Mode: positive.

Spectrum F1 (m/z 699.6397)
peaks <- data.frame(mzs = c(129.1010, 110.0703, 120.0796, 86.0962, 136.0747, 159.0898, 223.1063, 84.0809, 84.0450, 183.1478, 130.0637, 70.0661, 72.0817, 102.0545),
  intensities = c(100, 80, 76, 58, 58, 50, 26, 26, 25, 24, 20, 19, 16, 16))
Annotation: By mass alone: 159.0898 C10H11N2+, 130.0637 C9H8N+, 110.0703 C5H8N3+, 102.0545 C4H8NO2+, 86.0962 C5H12N+, 84.0809 C5H10N+. Often a marker: 159.0898 (tryptophan immonium), 130.0637 (indole methylene), 110.0703 (histidine immonium); isomers are possible. Observed at 4.8 min.

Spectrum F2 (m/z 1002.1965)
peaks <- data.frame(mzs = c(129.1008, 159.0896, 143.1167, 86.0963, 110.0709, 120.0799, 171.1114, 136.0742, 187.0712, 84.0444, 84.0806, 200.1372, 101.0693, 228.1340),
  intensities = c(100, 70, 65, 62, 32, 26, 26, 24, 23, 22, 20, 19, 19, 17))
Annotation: By mass alone: 159.0896 C10H11N2+, 101.0693 C4H9N2O+, 86.0963 C5H12N+, 84.0806 C5H10N+, 84.0444 C4H6NO+. Often a marker: 159.0896 (tryptophan immonium), 86.0963 (leucine or isoleucine immonium), 84.0806 (lysine or pipecolate immonium); isomers are possible. Observed at 4.8 min.

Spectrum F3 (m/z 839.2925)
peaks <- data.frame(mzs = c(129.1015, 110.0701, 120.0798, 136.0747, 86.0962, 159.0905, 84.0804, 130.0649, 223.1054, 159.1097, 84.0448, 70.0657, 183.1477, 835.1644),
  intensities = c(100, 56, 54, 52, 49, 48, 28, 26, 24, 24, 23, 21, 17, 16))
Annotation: By mass alone: 159.0905 C10H11N2+, 130.0649 C9H8N+, 110.0701 C5H8N3+, 86.0962 C5H12N+, 84.0804 C5H10N+. Often a marker: 159.0905 (tryptophan immonium), 130.0649 (indole methylene), 110.0701 (histidine immonium); isomers are possible. Observed at 4.8 min.

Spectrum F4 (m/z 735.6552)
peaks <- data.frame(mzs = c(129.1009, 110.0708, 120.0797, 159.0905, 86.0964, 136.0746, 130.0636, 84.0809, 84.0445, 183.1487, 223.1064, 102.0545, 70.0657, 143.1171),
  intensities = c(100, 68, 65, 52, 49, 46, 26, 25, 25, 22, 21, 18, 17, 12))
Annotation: By mass alone: 159.0905 C10H11N2+, 143.1171 C7H15N2O+, 130.0636 C9H8N+, 102.0545 C4H8NO2+, 86.0964 C5H12N+, 84.0809 C5H10N+, 84.0445 C4H6NO+. Often a marker: 159.0905 (tryptophan immonium), 130.0636 (indole methylene), 86.0964 (leucine or isoleucine immonium); isomers are possible. Observed at 4.9 min.

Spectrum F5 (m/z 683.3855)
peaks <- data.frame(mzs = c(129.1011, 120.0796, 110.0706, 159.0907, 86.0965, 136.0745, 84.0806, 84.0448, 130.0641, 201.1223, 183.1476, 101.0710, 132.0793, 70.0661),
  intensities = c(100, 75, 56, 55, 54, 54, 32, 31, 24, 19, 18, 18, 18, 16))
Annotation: By mass alone: 159.0907 C10H11N2+, 132.0793 C9H10N+, 130.0641 C9H8N+, 101.0710 C4H9N2O+, 86.0965 C5H12N+, 84.0806 C5H10N+. Often a marker: 159.0907 (tryptophan immonium), 130.0641 (indole methylene), 86.0965 (leucine or isoleucine immonium); isomers are possible. Observed at 4.9 min.

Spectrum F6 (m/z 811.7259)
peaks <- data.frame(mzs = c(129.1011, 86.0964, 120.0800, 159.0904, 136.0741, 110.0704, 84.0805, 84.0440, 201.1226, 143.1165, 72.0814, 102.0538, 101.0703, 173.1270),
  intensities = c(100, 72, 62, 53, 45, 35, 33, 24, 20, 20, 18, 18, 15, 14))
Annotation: By mass alone: 159.0904 C10H11N2+, 102.0538 C4H8NO2+, 101.0703 C4H9N2O+, 86.0964 C5H12N+, 84.0805 C5H10N+, 84.0440 C4H6NO+. Often a marker: 159.0904 (tryptophan immonium), 86.0964 (leucine or isoleucine immonium), 84.0805 (lysine or pipecolate immonium); isomers are possible. Observed at 4.9 min.

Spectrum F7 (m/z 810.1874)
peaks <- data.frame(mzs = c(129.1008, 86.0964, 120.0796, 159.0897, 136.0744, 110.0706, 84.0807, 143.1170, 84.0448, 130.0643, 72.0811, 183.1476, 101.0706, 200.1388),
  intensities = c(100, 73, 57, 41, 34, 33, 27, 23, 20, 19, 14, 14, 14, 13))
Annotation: By mass alone: 159.0897 C10H11N2+, 130.0643 C9H8N+, 101.0706 C4H9N2O+, 86.0964 C5H12N+, 84.0807 C5H10N+, 72.0811 C4H10N+. Often a marker: 159.0897 (tryptophan immonium), 130.0643 (indole methylene), 86.0964 (leucine or isoleucine immonium); isomers are possible. Observed at 4.9 min.

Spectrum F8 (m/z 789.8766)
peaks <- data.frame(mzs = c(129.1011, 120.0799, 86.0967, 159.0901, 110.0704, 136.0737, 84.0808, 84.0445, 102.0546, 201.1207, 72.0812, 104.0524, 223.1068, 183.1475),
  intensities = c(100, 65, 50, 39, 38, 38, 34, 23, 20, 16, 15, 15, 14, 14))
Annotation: By mass alone: 159.0901 C10H11N2+, 110.0704 C5H8N3+, 102.0546 C4H8NO2+, 86.0967 C5H12N+, 84.0808 C5H10N+, 84.0445 C4H6NO+, 72.0812 C4H10N+. Often a marker: 159.0901 (tryptophan immonium), 110.0704 (histidine immonium), 86.0967 (leucine or isoleucine immonium); isomers are possible. Observed at 4.9 min.

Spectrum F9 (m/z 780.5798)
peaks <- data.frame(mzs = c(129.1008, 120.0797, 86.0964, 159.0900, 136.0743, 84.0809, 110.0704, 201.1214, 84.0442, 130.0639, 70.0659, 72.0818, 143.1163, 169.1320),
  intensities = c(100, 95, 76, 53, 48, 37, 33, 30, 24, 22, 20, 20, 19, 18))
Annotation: By mass alone: 159.0900 C10H11N2+, 130.0639 C9H8N+, 86.0964 C5H12N+, 84.0809 C5H10N+, 84.0442 C4H6NO+. Often a marker: 159.0900 (tryptophan immonium), 130.0639 (indole methylene), 86.0964 (leucine or isoleucine immonium); isomers are possible. Observed at 4.9 min.

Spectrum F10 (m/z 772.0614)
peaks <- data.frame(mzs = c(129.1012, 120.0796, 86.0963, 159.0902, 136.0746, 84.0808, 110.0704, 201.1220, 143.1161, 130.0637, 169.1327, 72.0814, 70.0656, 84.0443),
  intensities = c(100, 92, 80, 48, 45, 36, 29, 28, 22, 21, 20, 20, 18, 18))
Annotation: By mass alone: 169.1327 C9H17N2O+, 159.0902 C10H11N2+, 130.0637 C9H8N+, 110.0704 C5H8N3+, 86.0963 C5H12N+, 84.0808 C5H10N+, 84.0443 C4H6NO+. Often a marker: 159.0902 (tryptophan immonium), 130.0637 (indole methylene), 110.0704 (histidine immonium); isomers are possible. Observed at 4.9 min.

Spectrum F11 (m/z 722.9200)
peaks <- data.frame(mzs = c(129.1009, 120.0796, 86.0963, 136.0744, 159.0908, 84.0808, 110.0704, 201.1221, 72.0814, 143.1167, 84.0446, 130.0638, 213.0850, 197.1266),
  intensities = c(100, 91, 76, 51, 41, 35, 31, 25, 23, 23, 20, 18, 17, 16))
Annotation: By mass alone: 159.0908 C10H11N2+, 130.0638 C9H8N+, 86.0963 C5H12N+, 84.0808 C5H10N+, 84.0446 C4H6NO+. Often a marker: 159.0908 (tryptophan immonium), 130.0638 (indole methylene), 86.0963 (leucine or isoleucine immonium); isomers are possible. Observed at 4.9 min.

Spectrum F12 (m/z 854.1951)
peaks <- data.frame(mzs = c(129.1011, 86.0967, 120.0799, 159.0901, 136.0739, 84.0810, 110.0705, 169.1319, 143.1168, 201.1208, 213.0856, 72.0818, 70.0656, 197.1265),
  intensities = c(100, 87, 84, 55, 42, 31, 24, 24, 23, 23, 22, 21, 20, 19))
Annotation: By mass alone: 159.0901 C10H11N2+, 86.0967 C5H12N+, 84.0810 C5H10N+. Often a marker: 159.0901 (tryptophan immonium), 86.0967 (leucine or isoleucine immonium), 84.0810 (lysine or pipecolate immonium); isomers are possible. Observed at 4.9 min.

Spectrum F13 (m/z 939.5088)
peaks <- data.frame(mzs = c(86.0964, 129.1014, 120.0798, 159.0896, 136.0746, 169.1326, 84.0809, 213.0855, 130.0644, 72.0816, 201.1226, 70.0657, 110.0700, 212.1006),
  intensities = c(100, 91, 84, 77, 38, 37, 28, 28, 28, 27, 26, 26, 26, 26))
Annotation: By mass alone: 169.1326 C9H17N2O+, 130.0644 C9H8N+, 110.0700 C5H8N3+, 86.0964 C5H12N+, 84.0809 C5H10N+. Often a marker: 130.0644 (indole methylene), 110.0700 (histidine immonium), 86.0964 (leucine or isoleucine immonium); isomers are possible. Observed at 4.9 min.

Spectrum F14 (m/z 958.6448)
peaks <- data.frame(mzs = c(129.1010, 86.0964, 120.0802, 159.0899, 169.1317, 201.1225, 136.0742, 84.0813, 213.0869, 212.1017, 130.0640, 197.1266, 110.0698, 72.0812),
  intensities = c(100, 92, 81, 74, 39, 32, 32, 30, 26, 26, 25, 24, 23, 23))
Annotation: By mass alone: 159.0899 C10H11N2+, 130.0640 C9H8N+, 110.0698 C5H8N3+, 86.0964 C5H12N+, 72.0812 C4H10N+. Often a marker: 159.0899 (tryptophan immonium), 130.0640 (indole methylene), 110.0698 (histidine immonium); isomers are possible. Observed at 4.9 min.

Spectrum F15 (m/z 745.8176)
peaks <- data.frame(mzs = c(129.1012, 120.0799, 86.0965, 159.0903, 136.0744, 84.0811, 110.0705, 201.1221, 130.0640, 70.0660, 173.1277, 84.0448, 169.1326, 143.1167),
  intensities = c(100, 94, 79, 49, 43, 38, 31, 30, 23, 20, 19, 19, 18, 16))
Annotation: By mass alone: 169.1326 C9H17N2O+, 159.0903 C10H11N2+, 130.0640 C9H8N+, 86.0965 C5H12N+, 84.0811 C5H10N+, 84.0448 C4H6NO+. Often a marker: 159.0903 (tryptophan immonium), 130.0640 (indole methylene), 86.0965 (leucine or isoleucine immonium); isomers are possible. Observed at 5.0 min.

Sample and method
Species: Rattus sp.
Acquired on: maXis
Preparation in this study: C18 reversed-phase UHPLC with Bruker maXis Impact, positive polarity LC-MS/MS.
Extract: dilution 1X
Material: pelvic floor muscle
Dataset: Rat Pelvic Floor Muscles Test Dataset Upload 2
Accession: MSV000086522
